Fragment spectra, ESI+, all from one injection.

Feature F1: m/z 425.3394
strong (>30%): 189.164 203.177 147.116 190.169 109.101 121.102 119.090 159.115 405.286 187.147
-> Fragments: 189.164 C14H21+, 147.116 C11H15+, 109.101 C8H13+. Best ion formula, uncertain: C29H45O2+. Elutes at 590 s.

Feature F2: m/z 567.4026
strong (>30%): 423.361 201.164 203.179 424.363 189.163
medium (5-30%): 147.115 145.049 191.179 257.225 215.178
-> Peaks explained: 423.361 C30H47O+, 203.179 C15H23+, 201.164 C15H21+, 189.163 C14H21+. Best ion formula, uncertain: C36H55O5+. Estimated probability 0.88. Elutes at 607 s.
Chance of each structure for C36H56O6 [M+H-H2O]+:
- CC1=C(O)C(=O)CC(OC2CC(C)(C)CC3C4=CCC5C6(C)CCC(O)C(C)(CO)C6CCC5(C)C4(C)CCC23C)O1 (14%)
- none of these (86%)

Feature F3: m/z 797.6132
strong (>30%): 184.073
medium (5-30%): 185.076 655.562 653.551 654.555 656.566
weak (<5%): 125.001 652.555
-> Best ion formula, uncertain: C45H86N2O7P+. Another ion of the same compound would help confirm this. Estimated probability 0.50. Elutes at 836 s.

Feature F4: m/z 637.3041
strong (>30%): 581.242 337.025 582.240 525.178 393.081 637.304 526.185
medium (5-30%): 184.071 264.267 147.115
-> Precursor loses C4H8 to 581.242. Low-mass fragments fit 147.115 C11H15+. Formula: undetermined. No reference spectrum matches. Elutes at 704 s.

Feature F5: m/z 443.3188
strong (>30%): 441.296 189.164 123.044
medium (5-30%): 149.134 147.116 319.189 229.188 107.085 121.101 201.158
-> Low-mass fragments fit 147.116 C11H15+, 123.044 C7H7O2+, 107.085 C8H11+. Formula: undetermined. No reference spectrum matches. Elutes at 603 s.

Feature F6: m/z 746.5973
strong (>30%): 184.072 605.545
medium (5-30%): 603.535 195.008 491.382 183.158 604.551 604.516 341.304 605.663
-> Formula: undetermined. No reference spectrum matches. Elutes at 942 s.

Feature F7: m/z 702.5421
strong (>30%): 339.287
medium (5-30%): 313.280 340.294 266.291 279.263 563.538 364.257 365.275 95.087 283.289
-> Assigned ions: 563.538 C37H71O3+, 339.287 C21H39O3+. Ion formula C39H77NO7P+; adduct and structure open. Elutes at 905 s.

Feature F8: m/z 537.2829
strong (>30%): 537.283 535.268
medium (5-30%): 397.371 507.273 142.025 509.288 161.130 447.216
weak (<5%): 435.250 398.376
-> Precursor loses CH2O to 507.273. Ranked ion formulas (unconfirmed): C27H46NaO7S+ 0.10. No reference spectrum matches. Elutes at 649 s.

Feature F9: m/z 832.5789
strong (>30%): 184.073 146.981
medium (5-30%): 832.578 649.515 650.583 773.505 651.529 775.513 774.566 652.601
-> Precursor loses C3H9N to 773.505. Tentatively the lipid PC 40:7 (C48H82NO8P, [M+H]+). Estimated probability 0.53. Elutes at 695 s.

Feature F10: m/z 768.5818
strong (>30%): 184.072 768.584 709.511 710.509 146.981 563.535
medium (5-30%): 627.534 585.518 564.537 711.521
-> Precursor loses C3H9N to 709.511. Formula: undetermined. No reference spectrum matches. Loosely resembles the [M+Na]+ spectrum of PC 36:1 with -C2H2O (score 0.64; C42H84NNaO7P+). Elutes at 656 s.

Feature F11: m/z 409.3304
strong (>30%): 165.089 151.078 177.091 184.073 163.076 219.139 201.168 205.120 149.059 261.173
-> Formula: undetermined. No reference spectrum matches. Elutes at 710 s.

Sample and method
Organism or sample type: Mus musculus
Instrument: maXis
Preparation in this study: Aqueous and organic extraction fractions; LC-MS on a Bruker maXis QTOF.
Extract: aqueous
Study: Mouse dataset
